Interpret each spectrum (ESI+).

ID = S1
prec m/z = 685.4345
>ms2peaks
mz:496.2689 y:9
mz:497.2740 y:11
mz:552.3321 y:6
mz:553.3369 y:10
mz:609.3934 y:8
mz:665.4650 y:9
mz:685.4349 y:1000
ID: Tentative composition C42H63NaO4P+. Another ion of the same compound would help confirm this. RT 10.9 min.

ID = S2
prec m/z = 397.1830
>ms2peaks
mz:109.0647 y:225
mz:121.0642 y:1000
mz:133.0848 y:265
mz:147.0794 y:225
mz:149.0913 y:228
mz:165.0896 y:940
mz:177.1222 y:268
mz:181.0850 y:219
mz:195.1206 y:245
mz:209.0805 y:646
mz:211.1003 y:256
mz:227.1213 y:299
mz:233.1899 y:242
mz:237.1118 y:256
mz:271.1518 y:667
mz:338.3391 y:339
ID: Tentative composition C18H30NaO8+. The call may need more than this one scan. Estimated probability 0.54. RT 10.1 min.
Peaks:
109.0647: C7H9O+
121.0642: C8H9O+
133.0848: C6H13O3+
147.0794: C10H11O+
165.0896: C10H13O2+
181.0850: C10H13O3+
209.0805: C11H13O4+ (loss of C7H17NaO4)
233.1899: C16H25O+ (loss of C2H5NaO7)
237.1118: C13H17O4+ (loss of C5H13NaO4)

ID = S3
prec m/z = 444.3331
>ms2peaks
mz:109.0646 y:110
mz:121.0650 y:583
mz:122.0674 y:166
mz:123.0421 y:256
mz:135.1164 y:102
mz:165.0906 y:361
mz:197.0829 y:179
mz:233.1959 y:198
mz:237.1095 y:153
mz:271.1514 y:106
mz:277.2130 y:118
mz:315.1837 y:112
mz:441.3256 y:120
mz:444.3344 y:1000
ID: The ion is C24H46NO6+. A better scan would help confirm this. RT 10.5 min.

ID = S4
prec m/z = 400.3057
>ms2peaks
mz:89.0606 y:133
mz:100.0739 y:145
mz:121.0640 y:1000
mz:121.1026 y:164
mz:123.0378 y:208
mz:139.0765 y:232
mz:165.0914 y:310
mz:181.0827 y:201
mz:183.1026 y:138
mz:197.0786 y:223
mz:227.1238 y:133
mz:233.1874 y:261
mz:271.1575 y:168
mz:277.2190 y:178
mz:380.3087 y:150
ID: [M+NH4]+ of C22H38O5; best candidate, uncertain: Triton X-45(n=4), CC(C)(C)CC(C)(C)c1ccc(OCCOCCOCCOCCO)cc1. RT 9.8 min.

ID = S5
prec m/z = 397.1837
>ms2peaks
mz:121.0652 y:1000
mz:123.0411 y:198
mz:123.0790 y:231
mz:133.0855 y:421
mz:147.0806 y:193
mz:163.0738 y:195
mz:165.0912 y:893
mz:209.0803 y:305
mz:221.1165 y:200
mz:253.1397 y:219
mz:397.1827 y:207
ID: Tentative composition C20H29O8+. A better scan would help confirm this. Estimated probability 0.63. RT 11.2 min.
Peaks:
121.0652: C8H9O+
133.0855: C6H13O3+
147.0806: C10H11O+
165.0912: C10H13O2+
209.0803: C11H13O4+ (loss of C9H16O4)
221.1165: C13H17O3+ (loss of C7H12O5)
397.1827: C20H29O8+ precursor
Possible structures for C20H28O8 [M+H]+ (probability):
COC(=O)C=CC(=O)OC1OC2OC3(C)CCC4C(C)CCC(C1C)C24OO3, p=0.23
something else, p=0.77

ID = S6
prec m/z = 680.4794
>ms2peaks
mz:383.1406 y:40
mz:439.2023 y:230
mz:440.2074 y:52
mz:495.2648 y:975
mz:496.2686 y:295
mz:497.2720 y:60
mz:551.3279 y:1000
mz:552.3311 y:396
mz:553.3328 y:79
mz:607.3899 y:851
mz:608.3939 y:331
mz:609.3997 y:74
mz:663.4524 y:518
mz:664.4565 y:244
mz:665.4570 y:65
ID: [M+NH4]+ of C42H63O4P, probably Tris(2,4-di-tert-butylphenyl)phosphate, CC(C)(C)c1ccc(OP(=O)(Oc2ccc(C(C)(C)C)cc2C(C)(C)C)Oc2ccc(C(C)(C)C)cc2C(C)(C)C)c(C(C)(C)C)c1. Estimated probability 0.80. RT 10.9 min.
Peaks:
383.1406: C22H24O4P+
439.2023: C26H32O4P+
495.2648: C30H40O4P+ (loss of C12H27N)
551.3279: C34H48O4P+ (loss of C8H19N)
607.3899: C38H56O4P+ (loss of C4H11N)
663.4524: C42H64O4P+ (loss of NH3)
Possible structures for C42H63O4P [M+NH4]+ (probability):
Tris(2,4-di-tert-butylphenyl)phosphate, CC(C)(C)c1ccc(OP(=O)(Oc2ccc(C(C)(C)C)cc2C(C)(C)C)Oc2ccc(C(C)(C)C)cc2C(C)(C)C)c(C(C)(C)C)c1, p=0.80
something else, p=0.20

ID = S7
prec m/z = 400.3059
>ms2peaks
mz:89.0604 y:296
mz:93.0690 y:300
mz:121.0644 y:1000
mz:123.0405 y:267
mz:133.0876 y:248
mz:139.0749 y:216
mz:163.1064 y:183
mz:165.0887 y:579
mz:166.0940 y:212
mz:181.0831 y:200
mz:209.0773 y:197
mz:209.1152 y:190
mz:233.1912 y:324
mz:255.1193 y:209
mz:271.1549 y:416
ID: The ion is C22H42NO5+. A better scan would help confirm this. Estimated probability 0.97. RT 11.0 min.
Peaks:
93.0690: C7H9+
121.0644: C8H9O+
139.0749: C8H11O2+
271.1549: C14H23O5+ (loss of C8H19N)

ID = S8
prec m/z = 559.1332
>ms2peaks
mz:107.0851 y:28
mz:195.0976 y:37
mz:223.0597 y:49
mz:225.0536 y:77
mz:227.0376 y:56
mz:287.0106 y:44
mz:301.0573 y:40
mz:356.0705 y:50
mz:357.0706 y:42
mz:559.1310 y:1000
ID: Reads as siloxane background ion. A better scan would help confirm this. Estimated probability 0.93. RT 8.3 min.

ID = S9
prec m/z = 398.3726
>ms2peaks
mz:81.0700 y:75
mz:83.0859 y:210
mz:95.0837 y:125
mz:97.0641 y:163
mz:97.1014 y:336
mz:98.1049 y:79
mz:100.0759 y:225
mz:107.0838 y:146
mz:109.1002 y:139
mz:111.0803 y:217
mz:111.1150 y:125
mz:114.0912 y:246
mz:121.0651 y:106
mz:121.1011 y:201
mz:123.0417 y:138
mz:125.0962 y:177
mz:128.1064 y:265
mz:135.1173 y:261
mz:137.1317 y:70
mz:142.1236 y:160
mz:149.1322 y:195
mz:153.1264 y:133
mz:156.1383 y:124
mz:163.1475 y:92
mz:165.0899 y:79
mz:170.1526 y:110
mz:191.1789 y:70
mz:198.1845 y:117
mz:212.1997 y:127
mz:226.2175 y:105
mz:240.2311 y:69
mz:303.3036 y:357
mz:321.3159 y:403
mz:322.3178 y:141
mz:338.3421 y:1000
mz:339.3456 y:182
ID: Small ions: 163.1475 C12H19+, 156.1383 C9H18NO+, 149.1322 C11H17+, 137.1317 C10H17+, 135.1173 C10H15+, 125.0962 C8H13O+, 121.1011 C9H13+, 121.0651 C8H9O+, 114.0912 C6H12NO+, 109.1002 C8H13+, 100.0759 C5H10NO+, 97.1014 C7H13+, 83.0859 C6H11+, 81.0700 C6H9+. Tentative formulas, best first: C23H48N3O2+ 0.14. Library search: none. RT 9.1 min.

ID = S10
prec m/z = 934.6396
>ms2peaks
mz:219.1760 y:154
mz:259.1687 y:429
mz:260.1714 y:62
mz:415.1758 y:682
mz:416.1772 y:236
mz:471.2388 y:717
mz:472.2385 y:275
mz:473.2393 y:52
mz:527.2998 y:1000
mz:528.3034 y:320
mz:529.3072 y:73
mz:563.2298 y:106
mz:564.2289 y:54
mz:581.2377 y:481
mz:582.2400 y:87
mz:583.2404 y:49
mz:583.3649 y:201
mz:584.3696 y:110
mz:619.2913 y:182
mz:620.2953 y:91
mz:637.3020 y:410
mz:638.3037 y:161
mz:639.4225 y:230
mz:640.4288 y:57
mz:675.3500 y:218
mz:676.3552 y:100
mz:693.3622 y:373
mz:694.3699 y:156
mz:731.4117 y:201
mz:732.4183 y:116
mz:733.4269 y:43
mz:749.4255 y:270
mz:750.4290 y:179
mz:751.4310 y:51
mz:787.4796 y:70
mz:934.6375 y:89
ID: Tentative composition C56H88NO10+. A better scan would help confirm this. Estimated probability 0.80. RT 9.4 min.
Peaks:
259.1687: C17H23O2+
415.1758: C23H27O7+
472.2385: C34H32O2+•
527.2998: C31H43O7+
581.2377: C32H37O10+
584.3696: C38H50NO4+
637.3020: C36H45O10+
639.4225: C39H59O7+
693.3622: C40H53O10+
694.3699: C40H54O10+•
732.4183: C44H60O9+•
733.4269: C44H61O9+
749.4255: C44H61O10+ (loss of C12H27N)
750.4290: C44H62O10+•
934.6375: C56H88NO10+ precursor

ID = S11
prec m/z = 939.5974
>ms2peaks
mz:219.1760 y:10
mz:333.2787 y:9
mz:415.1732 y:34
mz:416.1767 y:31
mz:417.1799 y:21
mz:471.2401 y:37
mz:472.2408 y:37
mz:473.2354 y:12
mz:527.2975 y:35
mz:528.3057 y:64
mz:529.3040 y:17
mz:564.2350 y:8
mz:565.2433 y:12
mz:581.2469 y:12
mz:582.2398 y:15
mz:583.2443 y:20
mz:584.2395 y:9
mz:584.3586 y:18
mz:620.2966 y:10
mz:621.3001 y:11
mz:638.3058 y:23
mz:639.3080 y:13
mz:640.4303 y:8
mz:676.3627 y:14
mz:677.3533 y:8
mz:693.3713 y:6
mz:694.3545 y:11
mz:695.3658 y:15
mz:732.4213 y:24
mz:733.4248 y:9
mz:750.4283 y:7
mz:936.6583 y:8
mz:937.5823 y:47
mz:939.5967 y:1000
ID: [M+Na]+ of C56H84O10; best candidate, uncertain: CC(C)(C)c1cc(CCC(=O)OCC(CO)(COC(=O)CCc2cc(C(C)(C)C)c(O)c(C(C)(C)C)c2)COC(=O)CCc2cc(C(C)(C)C)c(O)c(C(C)(C)C)c2)cc(C(C)(C)C)c1O. Another ion of the same compound would help confirm this. Estimated probability 0.61. RT 9.4 min.
Peaks:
333.2787: C22H37O2+
417.1799: C28H26NaO2+
529.3040: C36H42NaO2+
564.2350: C32H36O9+•
565.2433: C32H37O9+
581.2469: C34H38NaO7+
582.2398: C30H39NaO10+•
584.2395: C33H37NaO8+•
676.3627: C40H52O9+•
693.3713: C42H54NaO7+
939.5967: C56H84NaO10+ precursor

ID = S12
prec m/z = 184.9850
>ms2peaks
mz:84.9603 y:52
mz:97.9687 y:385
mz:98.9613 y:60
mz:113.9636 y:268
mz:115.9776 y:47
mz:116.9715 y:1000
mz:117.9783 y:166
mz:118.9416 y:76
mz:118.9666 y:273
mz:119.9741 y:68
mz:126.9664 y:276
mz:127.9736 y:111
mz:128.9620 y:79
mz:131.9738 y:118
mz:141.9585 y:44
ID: Reads as inorganic or metal-containing ion. Estimated probability 0.80. RT 12.2 min.

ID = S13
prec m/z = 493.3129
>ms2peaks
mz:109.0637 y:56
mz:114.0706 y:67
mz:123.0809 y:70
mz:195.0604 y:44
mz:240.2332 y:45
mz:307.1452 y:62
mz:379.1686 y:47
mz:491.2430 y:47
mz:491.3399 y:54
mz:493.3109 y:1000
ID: Tentative composition C26H46NaO7+. A better scan would help confirm this. RT 11.0 min.

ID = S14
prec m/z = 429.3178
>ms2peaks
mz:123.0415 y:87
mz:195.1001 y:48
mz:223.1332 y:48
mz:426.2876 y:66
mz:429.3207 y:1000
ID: Tentative composition C24H45O6+. A better scan would help confirm this. RT 10.2 min.

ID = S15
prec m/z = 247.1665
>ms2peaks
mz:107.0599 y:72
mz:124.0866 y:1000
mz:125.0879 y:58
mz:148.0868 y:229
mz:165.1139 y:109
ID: Tentative composition C12H19N6+. Estimated probability 0.74. RT 12.1 min.
Peaks:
107.0599: C6H7N2+ (loss of C6H12N4)
124.0866: C6H10N3+ (loss of C6H9N3)
148.0868: C8H10N3+ (loss of C4H9N3)
165.1139: C8H13N4+ (loss of C4H6N2)

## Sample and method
Organism or sample type: Homo sapiens
Instrument: maXis
Run details: material: urine; treatment: flash freeze
Data set: Urine Storage Study 5.16.22
